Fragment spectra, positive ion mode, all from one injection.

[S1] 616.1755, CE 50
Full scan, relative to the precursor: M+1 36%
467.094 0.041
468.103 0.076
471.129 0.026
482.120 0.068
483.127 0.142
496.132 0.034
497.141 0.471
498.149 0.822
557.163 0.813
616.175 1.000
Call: Candidate ion formulas, none certain: C28H30N3O13+ (87% of fragment height). Elutes at 6.2 min.

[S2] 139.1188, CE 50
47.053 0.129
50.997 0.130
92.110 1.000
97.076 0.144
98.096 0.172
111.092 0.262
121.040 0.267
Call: No annotation. The spectrum may be mixed. Elutes at 6.2 min.

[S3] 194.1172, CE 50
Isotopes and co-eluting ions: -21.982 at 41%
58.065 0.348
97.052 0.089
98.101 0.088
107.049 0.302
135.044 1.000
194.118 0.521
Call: Neutral losses: C3H9N to 135.044. Low-mass fragments fit 107.049 C7H7O+, 58.065 C3H8N+. Elutes at 6.2 min.

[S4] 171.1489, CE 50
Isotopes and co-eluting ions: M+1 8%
46.065 1.000 <C2H8N+>
55.054 0.352 <C4H7+>
56.903 0.266
72.044 0.909 <C3H6NO+ loss of C6H13N>
79.030 0.216
83.086 0.365 <C6H11+ from *C1CCCCC1>
89.071 0.545 <C3H9N2O+ loss of C6H10>
94.901 0.419
96.919 0.281
171.151 0.247
Call: Likely 3-Cyclohexyl-1,1-dimethylurea, CN(C)C(=O)NC1CCCCC1 (C9H18N2O, [M+H]+). Class: Organic carbonic acids and derivatives. Estimated probability 0.89. Elutes at 6.2 min.
Structure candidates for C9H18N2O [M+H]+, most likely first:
3-Cyclohexyl-1,1-dimethylurea, CN(C)C(=O)NC1CCCCC1 (89%)
none of these (11%)

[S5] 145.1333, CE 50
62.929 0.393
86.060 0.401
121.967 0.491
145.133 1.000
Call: The ion is C7H17N2O+. A better scan would help confirm this. The spectrum may be mixed. Elutes at 6.2 min.

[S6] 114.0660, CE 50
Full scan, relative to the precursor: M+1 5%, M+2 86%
44.049 0.666 <C2H6N+ loss of C2H2N2O>
54.079 0.064
86.071 0.063 <C3H8N3+ loss of CO>
114.066 1.000 <precursor>
Call: C4H8N3O+; most likely C4H7N3O as [M+H]+. No structure assigned. Estimated probability 0.82. Elutes at 6.2 min.
Structure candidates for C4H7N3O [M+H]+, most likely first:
Creatinine, CN1CC(=O)NC1=N (37%)
none of these (63%)

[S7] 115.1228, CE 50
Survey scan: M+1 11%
55.054 0.240 <C4H7+ loss of C2H8N2>
64.036 0.179
70.065 0.388 <C4H8N+ loss of C2H7N>
72.081 1.000 <C4H10N+ loss of C2H5N>
104.886 0.167
Call: C6H15N2+; most likely C6H14N2 as [M+H]+. No structure assigned. Estimated probability 0.79. Elutes at 6.3 min.
Structure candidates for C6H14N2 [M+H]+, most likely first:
1-ethylpiperazine, CCN1CCNCC1 (10%)
none of these (90%)

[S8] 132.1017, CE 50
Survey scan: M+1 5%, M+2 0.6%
44.049 0.092 <C2H6N+ loss of C4H8O2>
69.070 0.109 <C5H9+ loss of CH5NO2>
86.096 1.000 <C5H12N+ loss of CH2O2>
132.102 0.055 <precursor>
Call: Likely Leucine, CC(C)CC(N)C(=O)O or a close isomer (C6H13NO2, [M+H]+). Estimated probability 0.82. Elutes at 6.3 min.
Structure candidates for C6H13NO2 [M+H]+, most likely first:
Leucine, CC(C)CC(N)C(=O)O (82%)
none of these (18%)

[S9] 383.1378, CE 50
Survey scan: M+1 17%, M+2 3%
60.081 0.639 <C3H10N+>
67.042 0.302
88.967 0.277
111.056 1.000 <C5H7N2O+>
127.033 0.688 <C5H7N2S+>
154.050 0.645 <C7H8NO3+>
158.903 0.266
280.076 0.513 <C14H16O4S+•>
339.149 0.965 <C15H23N4O3S+ loss of CO2>
Call: C16H23N4O5S+; most likely C16H22N4O5S as [M+H]+. No structure assigned. Class: Lactams. Estimated probability 0.73. Elutes at 6.3 min.

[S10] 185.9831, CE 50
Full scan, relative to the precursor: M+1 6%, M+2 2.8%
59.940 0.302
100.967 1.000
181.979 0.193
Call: Likely inorganic or metal-containing ion. A better scan would help confirm this. Estimated probability 0.78. Elutes at 6.3 min.

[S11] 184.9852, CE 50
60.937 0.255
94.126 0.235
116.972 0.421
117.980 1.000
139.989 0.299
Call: Likely inorganic or metal-containing ion. Estimated probability 0.65. Elutes at 6.3 min.

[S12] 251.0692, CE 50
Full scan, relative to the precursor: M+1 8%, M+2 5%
59.049 0.661 <C3H7O+>
70.065 0.381 <C4H8N+>
152.038 0.507 <C4H10NO3S+ loss of C4H5NO2>
223.076 0.409
251.070 1.000 <precursor>
Call: Tentative composition C8H15N2O5S+. A better scan would help confirm this. Estimated probability 0.81. Elutes at 6.3 min.

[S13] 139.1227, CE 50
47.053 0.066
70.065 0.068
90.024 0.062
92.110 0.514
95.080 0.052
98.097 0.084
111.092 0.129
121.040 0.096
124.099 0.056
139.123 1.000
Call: The ion is C8H15N2+. The spectrum may be mixed. Elutes at 6.3 min.

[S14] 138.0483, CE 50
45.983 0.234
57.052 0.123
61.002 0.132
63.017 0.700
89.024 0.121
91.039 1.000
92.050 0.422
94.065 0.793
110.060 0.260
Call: Neutral losses: C2H5NO2 to 63.017. The spectrum may be mixed. Elutes at 6.3 min.

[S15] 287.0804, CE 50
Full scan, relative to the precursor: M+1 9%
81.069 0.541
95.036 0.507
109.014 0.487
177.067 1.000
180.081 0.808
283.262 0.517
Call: Likely CCC1(COP(C)(=O)OC)COP(C)(=O)OC1 (C9H20O6P2, [M+H]+). Elutes at 6.3 min.

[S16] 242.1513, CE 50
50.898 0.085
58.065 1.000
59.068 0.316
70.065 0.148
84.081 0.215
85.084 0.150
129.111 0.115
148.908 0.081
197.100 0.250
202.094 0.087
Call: Low-mass fragments fit 84.081 C5H10N+, 70.065 C4H8N+, 58.065 C3H8N+. Possible markers: 84.081 (lysine or pipecolate immonium). The spectrum may be mixed. Elutes at 6.3 min.

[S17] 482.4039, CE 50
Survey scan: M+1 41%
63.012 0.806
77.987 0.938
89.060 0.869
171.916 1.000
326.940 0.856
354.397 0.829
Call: Tentative composition C25H56NO7+. A better scan would help confirm this. Some main peaks are unassigned, so the spectrum may be mixed. Elutes at 6.3 min.

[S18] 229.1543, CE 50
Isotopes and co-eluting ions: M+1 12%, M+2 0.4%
58.065 0.089 <C3H8N+>
59.073 0.027
60.081 0.101 <C3H10N+>
70.065 0.528 <C4H8N+>
96.081 0.033 <C6H10N+>
114.055 0.052 <C5H8NO2+>
114.091 0.025 <C6H12NO+>
124.076 0.037 <C7H10NO+>
142.086 0.449 <C7H12NO2+ loss of C4H9NO>
229.155 1.000 <precursor>
Call: [M]+ of C11H21N2O3; best candidate, uncertain: Tmap, CC(C(=O)N1CCCC1C(=O)[O-])[N+](C)(C)C. Class: Carboxylic acids and derivatives. Estimated probability 0.70. Elutes at 6.3 min.
Structure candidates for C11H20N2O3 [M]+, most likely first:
Tmap, CC(C(=O)N1CCCC1C(=O)[O-])[N+](C)(C)C (70%)
none of these (30%)

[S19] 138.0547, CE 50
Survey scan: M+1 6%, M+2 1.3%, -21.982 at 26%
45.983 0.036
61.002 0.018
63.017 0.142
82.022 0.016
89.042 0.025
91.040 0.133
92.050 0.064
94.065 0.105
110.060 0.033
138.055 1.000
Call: The ion is C7H8NO2+. Elutes at 6.3 min.

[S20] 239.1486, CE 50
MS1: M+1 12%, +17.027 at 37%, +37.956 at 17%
89.060 1.000 <C4H9O2+>
101.000 0.220
148.177 0.258
156.117 0.261
Call: [M+H]+ of C10H22O6; best candidate, uncertain: pentaethylene glycol, OCCOCCOCCOCCOCCO. Estimated probability 0.52. Elutes at 6.3 min.
Structure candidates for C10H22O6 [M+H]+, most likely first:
pentaethylene glycol, OCCOCCOCCOCCOCCO (52%)
none of these (48%)

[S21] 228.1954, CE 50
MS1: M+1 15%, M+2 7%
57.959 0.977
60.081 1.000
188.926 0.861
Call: The ion is C13H26NO2+. Elutes at 6.3 min.

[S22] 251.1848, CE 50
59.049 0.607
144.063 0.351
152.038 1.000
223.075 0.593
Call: Tentative composition C12H27O5+. A better scan would help confirm this. Some main peaks are unassigned, so the spectrum may be mixed. The spectrum may be mixed. Elutes at 6.3 min.

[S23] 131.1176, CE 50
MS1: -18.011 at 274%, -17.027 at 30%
77.933 0.122
86.097 0.133 <C5H12N+ loss of CH3NO>
88.076 0.176 <C4H10NO+ loss of C2H5N>
131.118 1.000 <precursor>
Call: C6H15N2O+; most likely C6H14N2O as [M+H]+. No structure assigned. Estimated probability 0.79. Elutes at 6.3 min.

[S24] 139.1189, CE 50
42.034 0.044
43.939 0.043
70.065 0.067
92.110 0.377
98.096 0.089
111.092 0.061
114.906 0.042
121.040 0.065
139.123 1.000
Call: No confident match or formula. The spectrum may be mixed. Elutes at 6.3 min.

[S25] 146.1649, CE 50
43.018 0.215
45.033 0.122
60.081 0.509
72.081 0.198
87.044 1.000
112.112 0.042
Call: The ion is C7H20N3+. The spectrum may be mixed. Elutes at 6.3 min.

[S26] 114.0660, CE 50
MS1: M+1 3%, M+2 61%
44.049 1.000 <C2H6N+ loss of C2H2N2O>
72.081 0.115
104.872 0.071
114.066 0.967 <precursor>
Call: C4H8N3O+; most likely C4H7N3O as [M+H]+. No structure assigned. Estimated probability 0.83. Elutes at 6.3 min.
Structure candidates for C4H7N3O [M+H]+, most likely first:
Creatinine, CN1CC(=O)NC1=N (34%)
none of these (66%)

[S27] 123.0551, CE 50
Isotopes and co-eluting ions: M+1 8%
58.063 0.066
76.094 0.167
80.049 0.254 <C5H6N+ loss of HNCO>
123.055 1.000 <precursor>
Call: C6H7N2O+; most likely C6H6N2O as [M+H]+. No structure assigned. Estimated probability 0.83. Elutes at 6.3 min.
Structure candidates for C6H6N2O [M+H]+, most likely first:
Nicotinamide, NC(=O)c1cccnc1 (43%)
4H-pyrrolo[1,2-e][1,2,5]oxadiazine, C1=NOc2cccn2C1 (16%)
Isonicotinamide, NC(=O)c1ccncc1 (11%)
none of these (30%)

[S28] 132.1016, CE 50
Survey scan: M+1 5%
44.049 0.090 <C2H6N+ loss of C4H8O2>
69.070 0.099 <C5H9+ loss of CH5NO2>
86.096 1.000 <C5H12N+ loss of CH2O2>
132.102 0.065 <precursor>
Call: Likely Leucine, CC(C)CC(N)C(=O)O or a close isomer (C6H13NO2, [M+H]+). Class: Carboxylic acids and derivatives. Estimated probability 0.82. Elutes at 6.3 min.
Structure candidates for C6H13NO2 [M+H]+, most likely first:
Leucine, CC(C)CC(N)C(=O)O (82%)
none of these (18%)

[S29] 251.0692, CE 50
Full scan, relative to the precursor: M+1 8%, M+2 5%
59.049 0.419 <C3H7O+>
98.061 0.316 <C5H8NO+>
110.071 0.247
127.848 0.272
152.038 0.694 <C4H10NO3S+ loss of C4H5NO2>
153.053 0.293
168.040 0.250
179.048 0.402 <C5H11N2O3S+ loss of C3H4O2>
223.073 0.511
251.070 1.000 <precursor>
Call: Tentative composition C8H15N2O5S+. A better scan would help confirm this. Estimated probability 0.77. Elutes at 6.3 min.

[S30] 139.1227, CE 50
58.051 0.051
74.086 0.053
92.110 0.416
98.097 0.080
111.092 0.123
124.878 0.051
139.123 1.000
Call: The ion is C8H15N2+. A better scan would help confirm this. The spectrum may be mixed. Elutes at 6.3 min.

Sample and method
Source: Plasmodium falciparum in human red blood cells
Instrument: Thermo Orbitrap Exploris 240
Sample: material: red blood cells; dose: 41 µM; time: 8 h; strain: PfD7-GFP; health: infected; chromatography: HILIC; Atlantis Premier BEH Z-HILIC (100 x 2.1mm, 1.7um)
Data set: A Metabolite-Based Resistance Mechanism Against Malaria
